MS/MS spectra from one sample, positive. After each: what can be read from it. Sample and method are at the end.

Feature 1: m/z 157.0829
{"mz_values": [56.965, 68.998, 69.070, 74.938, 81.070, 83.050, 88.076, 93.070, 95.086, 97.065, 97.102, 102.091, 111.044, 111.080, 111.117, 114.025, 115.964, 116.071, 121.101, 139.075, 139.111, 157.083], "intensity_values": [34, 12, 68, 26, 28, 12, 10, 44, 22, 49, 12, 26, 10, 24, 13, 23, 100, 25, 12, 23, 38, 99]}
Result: The ion is C6H14NaO3+. This ion alone may not settle the call. Some main peaks are unassigned, so the spectrum may be mixed. Eluted at 8.5 min.

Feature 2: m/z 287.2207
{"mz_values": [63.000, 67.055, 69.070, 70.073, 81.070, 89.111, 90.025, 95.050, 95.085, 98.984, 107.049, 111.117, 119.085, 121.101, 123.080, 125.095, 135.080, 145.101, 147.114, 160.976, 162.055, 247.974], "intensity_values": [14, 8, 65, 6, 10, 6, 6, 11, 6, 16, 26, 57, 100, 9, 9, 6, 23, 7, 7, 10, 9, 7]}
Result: Likely 2,2,4-Trimethyl-1,3-pentadienol diisobutyrate, CC(C)C(=O)OCC(C)(C)C(OC(=O)C(C)C)C(C)C (C16H30O4, [M+H]+). Eluted at 8.5 min.
Chance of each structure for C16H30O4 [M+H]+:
  2,2,4-Trimethyl-1,3-pentadienol diisobutyrate, CC(C)C(=O)OCC(C)(C)C(OC(=O)C(C)C)C(C)C: 77%
  something else: 23%
Peak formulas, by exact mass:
  145.101 C11H13+ (loss of C5H18O4)
  135.080 C9H11O+ (loss of C7H20O3)
  125.095 C8H13O+ (loss of C8H18O3)
  123.080 C8H11O+ (loss of C8H20O3)
  121.101 C9H13+ (loss of C7H18O4)
  119.085 C9H11+ (loss of C7H20O4)
  111.117 C8H15+ (loss of C8H16O4)
  107.049 C7H7O+ (loss of C9H24O3)
  95.085 C7H11+ (loss of C9H20O4)
  95.050 C6H7O+ (loss of C10H24O3)
  81.070 C6H9+
  69.070 C5H9+
  67.055 C5H7+

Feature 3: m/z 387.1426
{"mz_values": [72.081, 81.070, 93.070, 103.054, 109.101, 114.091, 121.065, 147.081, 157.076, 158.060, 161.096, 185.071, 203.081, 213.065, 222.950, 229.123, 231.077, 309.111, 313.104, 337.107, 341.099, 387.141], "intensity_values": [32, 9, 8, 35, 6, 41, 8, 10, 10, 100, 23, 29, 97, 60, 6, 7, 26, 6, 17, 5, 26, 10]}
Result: The ion is C21H23O7+. A better scan would help confirm this. Some main peaks are unassigned, so the spectrum may be mixed. Eluted at 8.5 min.

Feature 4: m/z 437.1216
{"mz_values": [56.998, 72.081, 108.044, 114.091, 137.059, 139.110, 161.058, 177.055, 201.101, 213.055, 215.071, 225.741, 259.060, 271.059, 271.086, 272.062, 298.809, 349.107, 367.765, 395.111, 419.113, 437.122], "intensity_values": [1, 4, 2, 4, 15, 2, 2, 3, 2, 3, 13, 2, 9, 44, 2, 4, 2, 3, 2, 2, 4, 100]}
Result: Best ion formula, uncertain: C24H21O8+. A better scan would help confirm this. Eluted at 8.5 min.
Chance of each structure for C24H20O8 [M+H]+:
  Kielcorin, COc1cc(C2Oc3c(OC)cc4c(=O)c5ccccc5oc4c3OC2CO)ccc1O: 17%
  something else: 83%
Peak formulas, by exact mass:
  437.122 precursor
  419.113 C24H19O7+ (loss of H2O)
  395.111 C22H19O7+ (loss of C2H2O)
  349.107 C21H17O5+ (loss of C3H4O3)
  271.059 C15H11O5+ (loss of C9H10O3)
  259.060 C14H11O5+ (loss of C10H10O3)
  215.071 C13H11O3+
  213.055 C13H9O3+
  177.055 C10H9O3+
  137.059 C8H9O2+

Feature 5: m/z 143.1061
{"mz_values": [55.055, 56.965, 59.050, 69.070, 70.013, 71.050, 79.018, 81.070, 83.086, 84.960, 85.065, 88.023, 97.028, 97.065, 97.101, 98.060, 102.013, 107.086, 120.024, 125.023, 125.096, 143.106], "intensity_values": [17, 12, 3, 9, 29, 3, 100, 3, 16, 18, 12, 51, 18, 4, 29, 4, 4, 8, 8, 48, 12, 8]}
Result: C8H15O2+; most likely C8H14O2 as [M+H]+. No structure assigned. Some main peaks are unassigned, so the spectrum may be mixed. Eluted at 8.5 min.

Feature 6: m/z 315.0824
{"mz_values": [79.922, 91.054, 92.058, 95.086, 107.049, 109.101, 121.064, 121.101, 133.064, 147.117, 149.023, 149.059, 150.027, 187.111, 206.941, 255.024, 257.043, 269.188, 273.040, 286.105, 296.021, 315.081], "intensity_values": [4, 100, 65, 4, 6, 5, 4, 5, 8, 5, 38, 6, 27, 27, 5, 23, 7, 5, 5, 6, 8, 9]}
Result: C15H16NaO6+; most likely C15H16O6 as [M+Na]+. No structure assigned. This ion alone may not settle the call. Eluted at 8.5 min.
Peak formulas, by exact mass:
  315.081 precursor
  257.043 C12H10NaO5+ (loss of C3H6O)
  187.111 C13H15O+ (loss of C2HNaO5)
  149.059 C9H9O2+ (loss of C6H7NaO4)
  149.023 C8H5O3+ (loss of C7H11NaO3)
  147.117 C11H15+ (loss of C4HNaO6)
  133.064 C9H9O+ (loss of C6H7NaO5)
  121.101 C9H13+ (loss of C6H3NaO6)
  121.064 C8H9O+ (loss of C7H7NaO5)
  109.101 C8H13+
  107.049 C7H7O+
  95.086 C7H11+
  91.054 C7H7+

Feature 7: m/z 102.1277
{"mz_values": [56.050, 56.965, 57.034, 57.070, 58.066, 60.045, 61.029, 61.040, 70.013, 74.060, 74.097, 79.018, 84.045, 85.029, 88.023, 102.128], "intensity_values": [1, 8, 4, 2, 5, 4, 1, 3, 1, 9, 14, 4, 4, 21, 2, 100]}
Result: C6H16N+; most likely C6H15N as [M+H]+. No structure assigned. Eluted at 8.6 min.

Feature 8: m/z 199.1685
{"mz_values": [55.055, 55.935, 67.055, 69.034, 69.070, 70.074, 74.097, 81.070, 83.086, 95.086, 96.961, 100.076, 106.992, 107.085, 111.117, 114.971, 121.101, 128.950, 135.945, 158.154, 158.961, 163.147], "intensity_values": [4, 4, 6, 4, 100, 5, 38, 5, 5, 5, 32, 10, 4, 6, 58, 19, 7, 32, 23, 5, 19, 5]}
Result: C12H23O2+; most likely C12H22O2 as [M+H]+. No structure assigned. Eluted at 8.6 min.

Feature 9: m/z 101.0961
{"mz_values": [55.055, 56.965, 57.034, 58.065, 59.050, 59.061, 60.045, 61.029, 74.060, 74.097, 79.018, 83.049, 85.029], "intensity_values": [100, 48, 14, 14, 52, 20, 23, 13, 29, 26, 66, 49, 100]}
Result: Best ion formula, uncertain: C6H13O+. A better scan would help confirm this. Some main peaks are unassigned, so the spectrum may be mixed. Eluted at 8.6 min.

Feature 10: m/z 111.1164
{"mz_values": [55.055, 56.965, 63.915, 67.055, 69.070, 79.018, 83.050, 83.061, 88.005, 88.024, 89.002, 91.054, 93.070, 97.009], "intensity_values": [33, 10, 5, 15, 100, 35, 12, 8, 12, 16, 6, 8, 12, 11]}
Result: The ion is C8H15+. A better scan would help confirm this. Eluted at 8.6 min.
Peak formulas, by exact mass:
  69.070 C5H9+ (loss of C3H6)
  67.055 C5H7+ (loss of C3H8)
  55.055 C4H7+ (loss of C4H8)

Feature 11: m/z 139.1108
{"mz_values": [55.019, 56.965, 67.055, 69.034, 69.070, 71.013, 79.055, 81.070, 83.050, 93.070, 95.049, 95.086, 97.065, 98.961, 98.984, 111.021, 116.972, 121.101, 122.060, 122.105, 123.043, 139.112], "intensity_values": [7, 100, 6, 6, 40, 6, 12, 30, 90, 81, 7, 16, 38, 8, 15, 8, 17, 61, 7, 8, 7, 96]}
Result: The ion is C9H15O+. Eluted at 8.6 min.
Peak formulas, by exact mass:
  139.112 precursor
  121.101 C9H13+ (loss of H2O)
  97.065 C6H9O+ (loss of C3H6)
  95.086 C7H11+ (loss of C2H4O)
  95.049 C6H7O+ (loss of C3H8)
  93.070 C7H9+ (loss of C2H6O)
  83.050 C5H7O+ (loss of C4H8)
  81.070 C6H9+ (loss of C3H6O)
  79.055 C6H7+ (loss of C3H8O)
  69.070 C5H9+ (loss of C4H6O)
  69.034 C4H5O+ (loss of C5H10)
  67.055 C5H7+ (loss of C4H8O)
  55.019 C3H3O+ (loss of C6H12)

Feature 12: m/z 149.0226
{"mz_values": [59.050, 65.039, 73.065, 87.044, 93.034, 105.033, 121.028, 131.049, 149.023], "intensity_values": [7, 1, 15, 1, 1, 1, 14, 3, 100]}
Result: The ion is C8H5O3+. A better scan would help confirm this. Eluted at 8.7 min.

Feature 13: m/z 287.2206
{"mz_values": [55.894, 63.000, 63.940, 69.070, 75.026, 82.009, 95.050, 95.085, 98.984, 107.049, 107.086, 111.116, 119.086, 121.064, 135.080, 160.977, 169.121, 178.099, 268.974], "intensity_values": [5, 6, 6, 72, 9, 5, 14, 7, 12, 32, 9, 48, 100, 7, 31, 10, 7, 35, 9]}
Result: Likely 2,2,4-Trimethyl-1,3-pentadienol diisobutyrate, CC(C)C(=O)OCC(C)(C)C(OC(=O)C(C)C)C(C)C (C16H30O4, [M+H]+). Eluted at 8.7 min.
Chance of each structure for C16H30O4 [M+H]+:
  2,2,4-Trimethyl-1,3-pentadienol diisobutyrate, CC(C)C(=O)OCC(C)(C)C(OC(=O)C(C)C)C(C)C: 78%
  something else: 22%
Peak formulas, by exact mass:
  135.080 C9H11O+ (loss of C7H20O3)
  121.064 C8H9O+ (loss of C8H22O3)
  119.086 C9H11+ (loss of C7H20O4)
  111.116 C8H15+ (loss of C8H16O4)
  107.086 C8H11+ (loss of C8H20O4)
  107.049 C7H7O+ (loss of C9H24O3)
  95.085 C7H11+ (loss of C9H20O4)
  95.050 C6H7O+ (loss of C10H24O3)
  69.070 C5H9+

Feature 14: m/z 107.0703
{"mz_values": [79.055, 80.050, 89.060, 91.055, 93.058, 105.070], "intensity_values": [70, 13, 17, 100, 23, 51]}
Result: The ion is C4H11O3+. Some main peaks are unassigned, so the spectrum may be mixed. Eluted at 8.7 min.

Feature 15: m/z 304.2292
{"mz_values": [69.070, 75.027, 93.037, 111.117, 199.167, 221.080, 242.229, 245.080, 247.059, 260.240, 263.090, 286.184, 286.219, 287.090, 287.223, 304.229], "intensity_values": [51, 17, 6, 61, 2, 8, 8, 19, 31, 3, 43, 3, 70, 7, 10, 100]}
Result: Precursor loses H2O to 286.219. Fragments with one fitting formula: 111.117 C8H15+, 69.070 C5H9+. Ranked ion formulas (unconfirmed): C16H34NO2S+ (53% of fragment height). Eluted at 8.7 min.

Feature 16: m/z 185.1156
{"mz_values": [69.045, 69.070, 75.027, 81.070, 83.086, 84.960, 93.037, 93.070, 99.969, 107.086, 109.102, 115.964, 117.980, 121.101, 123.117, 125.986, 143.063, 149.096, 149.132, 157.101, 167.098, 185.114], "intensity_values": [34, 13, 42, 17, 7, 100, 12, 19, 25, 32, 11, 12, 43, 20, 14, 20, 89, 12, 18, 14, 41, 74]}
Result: Precursor loses 2 H2O to 149.096, CH2O2 + H2O to 121.101. Fragments with one fitting formula: 123.117 C9H15+, 121.101 C9H13+, 107.086 C8H11+, 93.070 C7H9+, 83.086 C6H11+, 81.070 C6H9+. Eluted at 8.7 min.

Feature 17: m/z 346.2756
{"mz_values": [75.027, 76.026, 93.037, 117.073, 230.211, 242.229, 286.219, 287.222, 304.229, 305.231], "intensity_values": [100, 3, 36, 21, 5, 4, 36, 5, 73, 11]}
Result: Precursor loses C3H6 to 304.229. Ranked ion formulas (unconfirmed): C19H40NO2S+ (81% of fragment height). Eluted at 8.7 min.

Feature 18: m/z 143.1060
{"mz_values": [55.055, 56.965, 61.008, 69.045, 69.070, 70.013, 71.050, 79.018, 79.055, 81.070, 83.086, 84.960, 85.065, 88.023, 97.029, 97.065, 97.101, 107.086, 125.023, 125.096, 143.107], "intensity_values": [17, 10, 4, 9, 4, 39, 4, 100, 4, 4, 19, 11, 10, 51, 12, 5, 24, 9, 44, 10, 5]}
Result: C8H15O2+; most likely C8H14O2 as [M+H]+. No structure assigned. Some main peaks are unassigned, so the spectrum may be mixed. Eluted at 8.7 min.

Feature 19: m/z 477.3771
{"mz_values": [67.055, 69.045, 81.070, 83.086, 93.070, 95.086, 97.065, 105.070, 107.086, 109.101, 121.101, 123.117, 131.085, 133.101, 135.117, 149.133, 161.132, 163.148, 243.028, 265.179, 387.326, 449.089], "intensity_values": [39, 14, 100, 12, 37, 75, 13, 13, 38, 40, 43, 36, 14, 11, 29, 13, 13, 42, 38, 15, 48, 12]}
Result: C26H53O7+; most likely C26H52O7 as [M+H]+. No structure assigned. A better scan would help confirm this. Eluted at 8.7 min.
Peak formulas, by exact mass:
  387.326 C26H43O2+ (loss of H10O5)
  163.148 C12H19+
  161.132 C12H17+
  149.133 C11H17+
  135.117 C10H15+
  133.101 C10H13+
  131.085 C10H11+
  123.117 C9H15+
  121.101 C9H13+
  109.101 C8H13+
  107.086 C8H11+
  105.070 C8H9+
  97.065 C6H9O+
  95.086 C7H11+
  93.070 C7H9+
  83.086 C6H11+
  81.070 C6H9+
  67.055 C5H7+

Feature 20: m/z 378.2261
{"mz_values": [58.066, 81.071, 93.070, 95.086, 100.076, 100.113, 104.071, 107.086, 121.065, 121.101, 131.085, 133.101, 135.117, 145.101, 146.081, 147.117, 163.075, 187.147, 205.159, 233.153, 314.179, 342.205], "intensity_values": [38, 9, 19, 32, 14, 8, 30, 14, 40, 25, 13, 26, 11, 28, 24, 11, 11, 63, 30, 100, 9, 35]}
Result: C21H32NO5+; most likely C21H31NO5 as [M+H]+. No structure assigned. Eluted at 8.8 min.
Chance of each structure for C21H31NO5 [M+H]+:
  CCC(NC(C)=O)C(=O)OC1CCC(C)(C)C2CCC3=C(COC3=O)C12C (in silico): 17%
  something else: 83%
Peak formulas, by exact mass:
  342.205 C21H28NO3+ (loss of 2 H2O)
  233.153 C15H21O2+ (loss of C6H11NO3)
  205.159 C14H21O+ (loss of C7H11NO4)
  187.147 C14H19+ (loss of C7H13NO5)
  163.075 C10H11O2+
  147.117 C11H15+
  146.081 C6H12NO3+
  145.101 C11H13+
  135.117 C10H15+
  133.101 C10H13+
  131.085 C10H11+
  121.101 C9H13+
  121.065 C8H9O+
  107.086 C8H11+
  104.071 C4H10NO2+
  100.113 C6H14N+
  100.076 C5H10NO+
  95.086 C7H11+
  93.070 C7H9+
  81.071 C6H9+
  58.066 C3H8N+

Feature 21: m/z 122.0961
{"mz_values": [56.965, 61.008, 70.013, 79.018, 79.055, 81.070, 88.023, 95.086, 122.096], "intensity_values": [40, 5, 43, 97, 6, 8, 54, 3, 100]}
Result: The ion is C8H12N+. A better scan would help confirm this. Some main peaks are unassigned, so the spectrum may be mixed. Eluted at 8.8 min.

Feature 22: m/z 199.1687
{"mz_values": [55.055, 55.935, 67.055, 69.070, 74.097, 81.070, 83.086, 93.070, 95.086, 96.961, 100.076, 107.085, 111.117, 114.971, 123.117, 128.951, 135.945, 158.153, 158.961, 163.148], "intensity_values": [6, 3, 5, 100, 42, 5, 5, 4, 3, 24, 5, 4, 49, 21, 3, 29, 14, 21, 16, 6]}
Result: C12H23O2+; most likely C12H22O2 as [M+H]+. No structure assigned. Some main peaks are unassigned, so the spectrum may be mixed. Eluted at 8.8 min.

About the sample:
The study covers: Bacteria, Fungi
MS platform: Q Exactive Plus
Preparation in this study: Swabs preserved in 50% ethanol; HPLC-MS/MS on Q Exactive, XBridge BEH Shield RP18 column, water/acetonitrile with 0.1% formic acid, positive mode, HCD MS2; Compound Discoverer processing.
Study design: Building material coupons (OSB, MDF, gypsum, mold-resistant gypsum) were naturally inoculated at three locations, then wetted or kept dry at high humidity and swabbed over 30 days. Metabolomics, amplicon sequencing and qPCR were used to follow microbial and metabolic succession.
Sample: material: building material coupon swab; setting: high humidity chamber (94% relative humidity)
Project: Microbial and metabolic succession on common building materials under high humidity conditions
Keywords: metabolomics, built environment
